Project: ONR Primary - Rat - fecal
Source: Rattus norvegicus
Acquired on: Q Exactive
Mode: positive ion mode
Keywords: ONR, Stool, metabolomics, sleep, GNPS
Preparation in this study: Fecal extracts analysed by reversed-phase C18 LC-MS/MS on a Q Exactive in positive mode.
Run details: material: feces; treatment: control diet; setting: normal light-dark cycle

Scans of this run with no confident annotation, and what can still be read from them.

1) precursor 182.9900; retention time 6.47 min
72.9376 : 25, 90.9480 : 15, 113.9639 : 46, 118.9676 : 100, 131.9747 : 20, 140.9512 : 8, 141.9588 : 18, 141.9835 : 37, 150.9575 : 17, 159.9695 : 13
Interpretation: Likely inorganic or metal-containing ion.

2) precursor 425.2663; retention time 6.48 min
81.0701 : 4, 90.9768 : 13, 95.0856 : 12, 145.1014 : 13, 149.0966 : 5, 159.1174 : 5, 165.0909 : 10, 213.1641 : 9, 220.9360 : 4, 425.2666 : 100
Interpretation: By mass alone: 159.1174 C12H15+, 149.0966 C10H13O+, 145.1014 C11H13+, 95.0856 C7H11+, 81.0701 C6H9+. No confident formula. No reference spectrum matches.

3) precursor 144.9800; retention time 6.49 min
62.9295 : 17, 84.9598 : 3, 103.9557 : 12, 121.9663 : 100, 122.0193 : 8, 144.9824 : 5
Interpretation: Likely inorganic or metal-containing ion.

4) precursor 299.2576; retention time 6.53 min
69.0703 : 27 "C5H9+", 71.0859 : 17 "C5H11+", 83.0859 : 24 "C6H11+", 95.0856 : 20 "C7H11+", 97.1014 : 27 "C7H13+", 133.1012 : 21 "C10H13+", 145.1015 : 71 "C11H13+", 159.1171 : 17 "C12H15+", 171.1178 : 18, 253.1952 : 100
Interpretation: Composition C18H35O3+; not identified further. Likely class: Glycerolipids. A better scan would help confirm this.

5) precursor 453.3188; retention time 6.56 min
70.0516 : 1, 81.0704 : 1, 107.0852 : 1, 115.0368 : 35 "C3H8NaO3+", 302.1095 : 1, 361.2734 : 6, 453.3197 : 100 "precursor"
Interpretation: C24H46NaO6+; most likely C24H46O6 as [M+Na]+. No structure assigned.

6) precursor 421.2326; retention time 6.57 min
146.9820 : 42 "C2H5NaO4P+", 147.1168 : 5 "C11H15+", 203.0445 : 8 "C6H13NaO4P+", 221.0555 : 16 "C6H15NaO5P+", 321.1442 : 33 "C12H27NaO6P+", 325.2536 : 9, 326.2560 : 4, 371.2590 : 9, 372.2635 : 5, 421.2332 : 100 "precursor"
Interpretation: [M+Na]+ of C18H39O7P; probably Tri(butoxyethyl)phosphate, CCCCOCCOP(=O)(OCCOCCCC)OCCOCCCC or a near isomer. Likely class: Organic phosphoric acids and derivatives.
Candidates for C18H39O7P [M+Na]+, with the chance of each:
- Tri(butoxyethyl)phosphate, CCCCOCCOP(=O)(OCCOCCCC)OCCOCCCC 46%
- tris[2-(2-methylpropoxy)ethyl] phosphate, CC(C)COCCOP(=O)(OCCOCC(C)C)OCCOCC(C)C 21%
- tris[2-[(2-methylpropan-2-yl)oxy]ethyl] phosphate, CC(C)(C)OCCOP(=O)(OCCOC(C)(C)C)OCCOC(C)(C)C 4%
- other 29%

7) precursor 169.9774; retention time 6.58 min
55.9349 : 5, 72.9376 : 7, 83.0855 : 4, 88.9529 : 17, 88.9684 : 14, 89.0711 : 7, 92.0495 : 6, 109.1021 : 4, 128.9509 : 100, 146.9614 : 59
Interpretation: Likely inorganic or metal-containing ion.

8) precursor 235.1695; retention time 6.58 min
83.1141 : 4, 95.9363 : 4, 121.0001 : 4, 121.1009 : 5 "C9H13+", 147.1170 : 6 "C11H15+ loss of C4H8O2", 217.1589 : 100 "C15H21O+ loss of H2O", 235.1681 : 47 "precursor"
Interpretation: Tentatively Valerenic acid, CC(=CC1CCC(C)C2CCC(C)=C12)C(=O)O or a related isomer (C15H22O2, [M+H]+).
Candidates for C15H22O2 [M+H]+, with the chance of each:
- Valerenic acid, CC(=CC1CCC(C)C2CCC(C)=C12)C(=O)O 34%
- other 66%

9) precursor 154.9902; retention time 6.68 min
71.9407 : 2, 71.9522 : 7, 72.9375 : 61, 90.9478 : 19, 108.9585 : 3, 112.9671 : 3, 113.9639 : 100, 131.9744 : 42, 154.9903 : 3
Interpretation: Likely inorganic or metal-containing ion.

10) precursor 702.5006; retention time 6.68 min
89.0599 : 19 "C4H9O2+", 91.9113 : 3, 133.0859 : 12 "C6H13O3+", 137.9659 : 2, 227.2011 : 100 "C14H27O2+", 228.2040 : 4, 496.7572 : 2
Interpretation: [M+NH4]+ of C34H68O13; probably CCCCCCCCCCCC(=O)OCCOCCOCCOCCOCCOCCOCCOCCOCCOCCOCCO or a near isomer. Likely class: Fatty Acyls.
Candidates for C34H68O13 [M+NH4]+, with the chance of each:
- CCCCCCCCCCCC(=O)OCCOCCOCCOCCOCCOCCOCCOCCOCCOCCOCCO 74%
- other 26%

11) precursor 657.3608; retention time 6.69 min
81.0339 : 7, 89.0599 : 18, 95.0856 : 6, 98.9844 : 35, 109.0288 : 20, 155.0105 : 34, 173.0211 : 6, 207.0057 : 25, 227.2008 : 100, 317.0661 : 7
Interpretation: By mass alone: 109.0288 C6H5O2+, 95.0856 C7H11+, 89.0599 C4H9O2+, 81.0339 C5H5O+. Possible markers: 89.0599 (polyethylene glycol unit). Tentative formulas, best first: C30H58O13P+ 0.26; C35H54NaO10+ 0.11. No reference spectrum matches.

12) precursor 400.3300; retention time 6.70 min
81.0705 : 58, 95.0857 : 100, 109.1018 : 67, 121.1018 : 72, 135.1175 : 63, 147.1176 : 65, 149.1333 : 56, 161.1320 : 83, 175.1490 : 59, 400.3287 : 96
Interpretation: By mass alone: 161.1320 C12H17+, 149.1333 C11H17+, 147.1176 C11H15+, 135.1175 C10H15+, 121.1018 C9H13+, 109.1018 C8H13+, 95.0857 C7H11+, 81.0705 C6H9+. No confident formula. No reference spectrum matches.

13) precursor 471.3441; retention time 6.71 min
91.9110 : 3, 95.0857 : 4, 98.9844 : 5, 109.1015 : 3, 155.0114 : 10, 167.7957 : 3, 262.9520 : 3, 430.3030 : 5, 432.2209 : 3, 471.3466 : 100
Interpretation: Ion formula probably C28H48NaO4+. A better scan would help confirm this.

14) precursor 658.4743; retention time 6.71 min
89.0603 : 14 "C4H9O2+", 98.9848 : 13, 133.0865 : 11 "C6H13O3+", 227.2009 : 100 "C14H27O2+", 228.2056 : 5, 296.0103 : 3, 303.3239 : 3, 508.4900 : 4, 531.8349 : 3, 576.8121 : 3
Interpretation: [M+NH4]+ of C32H64O12; probably CCCCCCCCCCCC(=O)OCCOCCOCCOCCOCCOCCOCCOCCOCCOCCO or a near isomer. Likely class: Fatty Acyls.
Candidates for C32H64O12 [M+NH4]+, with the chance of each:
- CCCCCCCCCCCC(=O)OCCOCCOCCOCCOCCOCCOCCOCCOCCOCCO 74%
- other 26%

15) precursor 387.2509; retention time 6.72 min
57.0848 : 2, 62.0377 : 2, 81.0700 : 4 "C6H9+", 89.9939 : 2, 97.8854 : 2, 109.1014 : 3 "C8H13+", 165.0911 : 14 "C10H13O2+", 185.1031 : 2, 369.2807 : 3, 387.2509 : 100 "precursor"
Interpretation: Ion formula probably C22H36NaO4+.

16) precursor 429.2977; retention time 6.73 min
69.0703 : 1 "C5H9+", 81.0705 : 1 "C6H9+", 83.0859 : 1 "C6H11+", 95.0857 : 1 "C7H11+", 107.0862 : 1 "C8H11+", 109.1015 : 1 "C8H13+", 121.1012 : 2 "C9H13+", 149.0964 : 18 "C10H13O+", 411.3266 : 4, 429.2974 : 100 "precursor"
Interpretation: Ion formula probably C25H42NaO4+.

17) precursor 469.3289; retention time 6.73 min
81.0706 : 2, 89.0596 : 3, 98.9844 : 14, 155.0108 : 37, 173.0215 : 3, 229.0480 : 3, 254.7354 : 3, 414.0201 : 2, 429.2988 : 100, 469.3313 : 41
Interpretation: Tentative formulas, best first: C23H50O7P+ 0.58; C28H46NaO4+ 0.11. Top candidate: [M+H]+ of C23H49O7P. Under C23H50O7P+: fragment formulas: 429.2988 C20H46O7P+, 155.0108 C3H8O5P+, 98.9844 H4O4P+. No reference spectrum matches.

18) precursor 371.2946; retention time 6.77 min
73.0471 : 35, 81.0702 : 20 "C6H9+", 91.0576 : 79, 95.0857 : 22 "C7H11+", 109.1012 : 18 "C8H13+", 135.1169 : 28 "C10H15+", 161.1327 : 19 "C12H17+", 285.0098 : 43, 355.0711 : 21, 371.2949 : 100 "precursor"
Interpretation: Composition C25H39O2+; not identified further. Likely class: Steroids and steroid derivatives.

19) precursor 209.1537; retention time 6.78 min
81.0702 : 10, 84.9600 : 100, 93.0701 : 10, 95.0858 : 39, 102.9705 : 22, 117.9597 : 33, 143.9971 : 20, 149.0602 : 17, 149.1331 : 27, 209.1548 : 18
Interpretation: Composition C13H21O2+; not identified further. Some main peaks are unassigned, so the spectrum may be mixed.

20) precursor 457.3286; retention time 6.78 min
95.0862 : 5 "C7H11+", 109.1016 : 12 "C8H13+", 123.1175 : 4 "C9H15+", 135.1172 : 4 "C10H15+", 149.0969 : 23 "C10H13O+", 165.9076 : 3, 179.0712 : 4 "C10H11O3+", 189.0139 : 4, 205.2188 : 4, 457.3296 : 100 "precursor"
Interpretation: C27H46NaO4+; most likely C27H46O4 as [M+Na]+. No structure assigned. Likely class: Steroids and steroid derivatives. Another ion of the same compound would help confirm this.

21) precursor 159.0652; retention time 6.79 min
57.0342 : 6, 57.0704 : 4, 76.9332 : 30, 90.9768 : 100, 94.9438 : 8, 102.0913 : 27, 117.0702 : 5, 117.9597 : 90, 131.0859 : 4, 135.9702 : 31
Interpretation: Likely inorganic or metal-containing ion.

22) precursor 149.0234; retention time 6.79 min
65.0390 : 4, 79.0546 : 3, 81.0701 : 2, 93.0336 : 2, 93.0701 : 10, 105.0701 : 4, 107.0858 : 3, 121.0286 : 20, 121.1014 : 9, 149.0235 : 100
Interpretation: Composition C8H5O3+; not identified further.

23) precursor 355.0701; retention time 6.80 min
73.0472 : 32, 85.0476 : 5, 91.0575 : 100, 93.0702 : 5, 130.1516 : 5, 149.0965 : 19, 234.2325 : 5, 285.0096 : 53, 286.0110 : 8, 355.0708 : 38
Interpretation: Likely siloxane background ion.

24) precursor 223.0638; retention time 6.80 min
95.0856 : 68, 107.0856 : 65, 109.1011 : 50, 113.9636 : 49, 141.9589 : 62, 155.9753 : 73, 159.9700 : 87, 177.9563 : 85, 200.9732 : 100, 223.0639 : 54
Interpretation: Likely inorganic or metal-containing ion. A better scan would help confirm this.

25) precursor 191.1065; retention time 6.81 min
111.0440 : 5 "C6H7O2+ loss of C6H8", 135.0803 : 8 "C9H11O+ loss of C3H4O", 145.1016 : 5 "C11H13+ loss of CH2O2", 149.0235 : 24, 150.0268 : 5, 163.1120 : 12 "C11H15O+ loss of CO", 167.0553 : 7, 173.0961 : 10 "C12H13O+ loss of H2O", 176.0832 : 10 "C11H12O2+•", 191.1068 : 100 "precursor"
Interpretation: Ion formula probably C12H15O2+. A better scan would help confirm this.

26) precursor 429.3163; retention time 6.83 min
81.0699 : 3 "C6H9+", 107.0856 : 7 "C8H11+", 115.0367 : 31 "C3H8NaO3+", 149.0962 : 13 "C10H13O+", 151.0749 : 5 "C9H11O2+", 177.0914 : 6, 289.2148 : 5, 307.2271 : 3, 411.3269 : 7, 429.3195 : 100 "precursor"
Interpretation: Ion formula probably C22H46NaO6+. A better scan would help confirm this.

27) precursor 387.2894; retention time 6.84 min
95.0856 : 14 "C7H11+", 107.0861 : 26 "C8H11+", 119.0862 : 16 "C9H11+", 147.1173 : 29 "C11H15+", 213.1643 : 35 "C16H21+", 319.2432 : 17 "C24H31+ loss of CH8O3", 337.2513 : 54 "C24H33O+ loss of CH6O2", 355.2637 : 76 "C24H35O2+ loss of CH4O", 369.2799 : 100 "C25H37O2+ loss of H2O", 387.2901 : 16 "precursor"
Interpretation: Tentatively Cholic Acid, Methyl Ester, COC(=O)CCC(C)C1CCC2C3C(O)CC4CC(O)CCC4(C)C3CC(O)C12C or a related isomer (C25H42O5, [M+H-2H2O]+).

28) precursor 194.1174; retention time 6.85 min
58.0657 : 15 "C3H8N+", 71.9522 : 14, 111.9685 : 8, 112.9666 : 7, 112.9785 : 7, 129.9793 : 4, 130.9892 : 7, 135.0441 : 59 "C8H7O2+ loss of C3H9N", 148.9764 : 3, 194.1177 : 100 "precursor"
Interpretation: C11H16NO2+; most likely C11H16NO2 as [M]+. No structure assigned.
Candidates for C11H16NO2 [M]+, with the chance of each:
- (4-carboxyphenyl)methyl-trimethylazanium, C[N+](C)(C)Cc1ccc(C(=O)O)cc1 48%
- (3-carboxyphenyl)methyl-trimethylazanium, C[N+](C)(C)Cc1cccc(C(=O)O)c1 3%
- other 49%

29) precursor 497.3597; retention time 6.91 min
91.9120 : 2, 98.9843 : 5, 155.0109 : 10, 226.8697 : 2, 329.2457 : 5 "C20H34NaO2+", 345.2393 : 10 "C20H34NaO3+", 392.4385 : 3, 413.3009 : 3 "C25H42NaO3+ loss of C5H8O", 479.3491 : 3 "C30H48NaO3+ loss of H2O", 497.3616 : 100 "precursor"
Interpretation: Ion formula probably C30H50NaO4+.
Candidates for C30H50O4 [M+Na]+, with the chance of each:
- Bryodulcosigenin, CC(CCC(O)C(C)(C)O)C1CCC2(C)C3CC=C4C(CCC(O)C4(C)C)C3(C)C(=O)CC12C 44%
- other 56%

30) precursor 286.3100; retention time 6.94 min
58.0657 : 50 "C3H8N+", 59.0112 : 5, 77.0844 : 7, 91.9810 : 7, 201.8885 : 7, 267.1600 : 7, 286.3108 : 100 "precursor"
Interpretation: Ion formula probably C18H40NO+.
